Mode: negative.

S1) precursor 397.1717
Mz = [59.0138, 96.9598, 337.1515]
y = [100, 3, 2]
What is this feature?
C16H29O11-; most likely C16H30O11 as [M-H]-. No structure assigned. Confidence 0.73. CE 27.5.
Peaks:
  59.0138: C2H3O2-

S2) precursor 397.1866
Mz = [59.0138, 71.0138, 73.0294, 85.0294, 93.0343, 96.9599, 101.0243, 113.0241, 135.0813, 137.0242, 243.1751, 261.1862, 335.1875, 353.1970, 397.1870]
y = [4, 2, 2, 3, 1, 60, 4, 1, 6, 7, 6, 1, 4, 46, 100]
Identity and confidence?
C20H29O8-; most likely C20H30O8 as [M-H]-. No structure assigned. CE 27.5.

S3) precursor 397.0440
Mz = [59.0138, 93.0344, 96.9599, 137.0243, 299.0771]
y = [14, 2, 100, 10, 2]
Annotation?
Ranked ion formulas (unconfirmed): C13H17O12S- 0.59. Top candidate: [M-H]- of C13H18O12S. Assuming C13H17O12S-: main product ions: 137.0243 C7H5O3-, 96.9599 HO4S-, 59.0138 C2H3O2-. CE 27.5.

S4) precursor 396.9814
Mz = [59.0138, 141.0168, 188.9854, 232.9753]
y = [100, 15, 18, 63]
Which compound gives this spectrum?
Reads as inorganic or metal-containing ion. Confidence 0.80. CE 27.5.

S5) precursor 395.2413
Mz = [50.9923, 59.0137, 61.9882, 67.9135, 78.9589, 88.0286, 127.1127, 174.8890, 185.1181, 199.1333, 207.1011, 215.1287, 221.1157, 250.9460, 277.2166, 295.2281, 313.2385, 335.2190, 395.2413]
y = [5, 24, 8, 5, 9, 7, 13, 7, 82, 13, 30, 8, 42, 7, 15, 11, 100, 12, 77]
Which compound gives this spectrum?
Small ions: 127.1127 C8H15O-, 59.0137 C2H3O2-. CE 27.5.

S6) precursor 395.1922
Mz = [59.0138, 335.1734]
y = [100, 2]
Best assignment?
Ion formula probably C17H31O10-. Confidence 0.83. CE 27.5.
Peaks:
  59.0138: C2H3O2-

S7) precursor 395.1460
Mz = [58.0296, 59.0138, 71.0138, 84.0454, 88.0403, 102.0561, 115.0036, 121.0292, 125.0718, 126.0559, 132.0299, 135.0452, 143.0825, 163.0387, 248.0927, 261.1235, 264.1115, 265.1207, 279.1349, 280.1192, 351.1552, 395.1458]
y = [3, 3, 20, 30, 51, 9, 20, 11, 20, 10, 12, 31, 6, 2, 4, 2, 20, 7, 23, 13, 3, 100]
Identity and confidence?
Ion formula probably C18H23N2O8-. Confidence 0.52. CE 27.5.
Peaks:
  58.0296: C2H4NO-
  59.0138: C2H3O2-
  71.0138: C3H3O2-
  84.0454: C4H6NO-
  88.0403: C3H6NO2-
  102.0561: C4H8NO2-
  115.0036: C4H3O4-
  121.0292: C7H5O2-
  125.0718: C6H9N2O-
  126.0559: C6H8NO2-
  132.0299: C4H6NO4-
  135.0452: C8H7O2-
  143.0825: C6H11N2O2-
  248.0927: C13H14NO4- (loss of C5H9NO4)
  264.1115: C13H16N2O4-•
  265.1207: C13H17N2O4- (loss of C5H6O4)
  279.1349: C14H19N2O4- (loss of C4H4O4)
  280.1192: C14H18NO5- (loss of C4H5NO3)
  395.1458: C18H23N2O8- (precursor)

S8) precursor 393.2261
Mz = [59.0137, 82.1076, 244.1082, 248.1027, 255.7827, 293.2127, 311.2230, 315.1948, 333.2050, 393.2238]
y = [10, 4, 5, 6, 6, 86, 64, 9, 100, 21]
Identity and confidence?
Neutral losses: C2H4O2 to 333.2050. Small ions: 59.0137 C2H3O2-. CE 27.5.

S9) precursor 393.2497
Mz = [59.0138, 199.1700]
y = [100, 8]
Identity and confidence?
C19H37O8-; most likely C19H38O8 as [M-H]-. No structure assigned. Confidence 0.80. CE 27.5.
Peaks:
  59.0138: C2H3O2-
  199.1700: C12H23O2- (loss of C7H14O6)

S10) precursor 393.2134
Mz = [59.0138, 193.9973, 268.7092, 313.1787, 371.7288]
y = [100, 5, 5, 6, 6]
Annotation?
C18H33O9-; most likely C18H34O9 as [M-H]-. No structure assigned. Confidence 0.74. CE 27.5.
Ranked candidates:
  CCC(C)COCC1OC(OCC(C)C)C(OC(C)=O)C(O)C1O as [M+HCOO]- (0.10)
  CC(C)(C)OC(=O)CCOCCOCCOCCOCCOCCC(=O)O as [M-H]- (0.03)
  not listed (0.87)
Peaks:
  59.0138: C2H3O2-

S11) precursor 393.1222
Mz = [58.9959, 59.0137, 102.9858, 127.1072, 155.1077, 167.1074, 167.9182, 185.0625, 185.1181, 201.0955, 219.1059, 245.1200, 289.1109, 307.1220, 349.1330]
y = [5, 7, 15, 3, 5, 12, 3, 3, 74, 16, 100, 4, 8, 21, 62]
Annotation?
Neutral losses: CO2 to 349.1330, C3H2O3 to 307.1220. Small ions: 59.0137 C2H3O2-. Ranked ion formulas (unconfirmed): C16H25O9S- 0.41. CE 27.5.

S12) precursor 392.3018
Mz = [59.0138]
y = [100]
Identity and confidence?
Ion formula probably C20H42NO6-. Confidence 0.89. CE 27.5.
Peaks:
  59.0138: C2H3O2-

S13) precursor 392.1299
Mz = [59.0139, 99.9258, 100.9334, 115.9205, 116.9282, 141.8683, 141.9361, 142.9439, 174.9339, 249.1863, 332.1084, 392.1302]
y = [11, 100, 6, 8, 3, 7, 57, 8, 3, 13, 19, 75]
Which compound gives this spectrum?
Neutral losses: C2H4O2 to 332.1084. Small ions: 59.0139 C2H3O2-. CE 27.5.

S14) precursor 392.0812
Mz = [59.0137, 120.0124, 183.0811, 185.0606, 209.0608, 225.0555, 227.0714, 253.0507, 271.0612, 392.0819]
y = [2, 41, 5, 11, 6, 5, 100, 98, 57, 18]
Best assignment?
Ion formula probably C18H18NO7S-. Confidence 0.81. CE 27.5.
Peaks:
  120.0124: C3H6NO2S-
  183.0811: C13H11O-
  185.0606: C12H9O2-
  209.0608: C14H9O2- (loss of C4H9NO5S)
  225.0555: C14H9O3- (loss of C4H9NO4S)
  227.0714: C14H11O3- (loss of C4H7NO4S)
  253.0507: C15H9O4- (loss of C3H9NO3S)
  271.0612: C15H11O5- (loss of C3H7NO2S)
  392.0819: C18H18NO7S- (precursor)

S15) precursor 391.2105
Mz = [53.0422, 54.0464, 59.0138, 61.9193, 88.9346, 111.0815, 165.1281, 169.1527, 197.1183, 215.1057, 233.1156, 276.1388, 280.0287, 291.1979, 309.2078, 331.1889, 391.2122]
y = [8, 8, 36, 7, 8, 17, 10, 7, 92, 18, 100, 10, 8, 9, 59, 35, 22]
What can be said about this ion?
Neutral losses: C2H4O2 to 331.1889. Small ions: 111.0815 C7H11O-, 59.0138 C2H3O2-. CE 27.5.

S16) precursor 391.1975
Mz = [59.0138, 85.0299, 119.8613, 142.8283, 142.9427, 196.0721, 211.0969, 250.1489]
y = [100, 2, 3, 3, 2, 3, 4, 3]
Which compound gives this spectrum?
C18H31O9-; most likely C18H32O9 as [M-H]-. No structure assigned. Confidence 0.87. CE 27.5.
Peaks:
  59.0138: C2H3O2-

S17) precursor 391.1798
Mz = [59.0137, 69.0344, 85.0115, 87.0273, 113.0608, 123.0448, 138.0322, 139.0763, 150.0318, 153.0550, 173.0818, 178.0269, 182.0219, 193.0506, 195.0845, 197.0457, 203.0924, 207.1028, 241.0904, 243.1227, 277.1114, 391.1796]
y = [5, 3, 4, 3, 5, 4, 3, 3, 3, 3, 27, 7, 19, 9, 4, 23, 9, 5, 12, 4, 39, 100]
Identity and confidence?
Small ions: 113.0608 C6H9O2-, 69.0344 C4H5O-, 59.0137 C2H3O2-. Ranked ion formulas (unconfirmed): C18H31O7S- 0.36. CE 27.5.

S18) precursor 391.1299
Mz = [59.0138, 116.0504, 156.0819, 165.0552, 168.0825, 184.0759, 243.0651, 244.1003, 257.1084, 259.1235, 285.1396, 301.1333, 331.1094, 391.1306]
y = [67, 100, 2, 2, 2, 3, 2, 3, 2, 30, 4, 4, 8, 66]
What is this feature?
Ion formula probably C22H19N2O5-. Confidence 0.81. CE 27.5.
Peaks:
  59.0138: C2H3O2-
  116.0504: C8H6N-
  331.1094: C20H15N2O3- (loss of C2H4O2)
  391.1306: C22H19N2O5- (precursor)

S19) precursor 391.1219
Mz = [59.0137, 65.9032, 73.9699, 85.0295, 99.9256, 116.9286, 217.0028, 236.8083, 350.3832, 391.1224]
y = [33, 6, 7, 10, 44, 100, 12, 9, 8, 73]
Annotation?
Small ions: 85.0295 C4H5O2-, 59.0137 C2H3O2-. CE 27.5.

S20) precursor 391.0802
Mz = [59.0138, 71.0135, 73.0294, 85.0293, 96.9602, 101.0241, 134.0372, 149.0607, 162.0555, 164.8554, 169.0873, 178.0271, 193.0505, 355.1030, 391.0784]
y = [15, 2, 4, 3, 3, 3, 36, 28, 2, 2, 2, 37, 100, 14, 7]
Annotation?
[M+Cl]- of C16H20O9; a weak lead is COc1cc(C=CC(=O)O)ccc1OC1OC(CO)C(O)C(O)C1O or something close to it. Confidence 0.52. CE 27.5.
Ranked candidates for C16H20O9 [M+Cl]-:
  COc1cc(C=CC(=O)O)ccc1OC1OC(CO)C(O)C(O)C1O (0.06)
  COc1ccc(C=CC(=O)O)c(OC2OC(CO)C(O)C(O)C2O)c1 (0.05)
  not listed (0.89)
Peaks:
  59.0138: C2H3O2-
  134.0372: C8H6O2-•
  149.0607: C9H9O2-
  178.0271: C9H6O4-•
  193.0505: C10H9O4- (loss of C6H11ClO5)
  355.1030: C16H19O9- (loss of HCl)
  391.0784: C16H20ClO9- (precursor)

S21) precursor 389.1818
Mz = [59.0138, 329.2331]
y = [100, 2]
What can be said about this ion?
C18H29O9-; most likely C18H30O9 as [M-H]-. No structure assigned. Confidence 0.82. CE 27.5.
Peaks:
  59.0138: C2H3O2-

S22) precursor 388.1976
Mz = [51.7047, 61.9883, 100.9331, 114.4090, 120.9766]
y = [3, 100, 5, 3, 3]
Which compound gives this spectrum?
Ion formula C18H30NO8-; adduct and structure open. Confidence 0.95. CE 27.5.

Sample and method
Source given for the study: Selaginella moellendorffii
Instrument: Q Exactive
Study: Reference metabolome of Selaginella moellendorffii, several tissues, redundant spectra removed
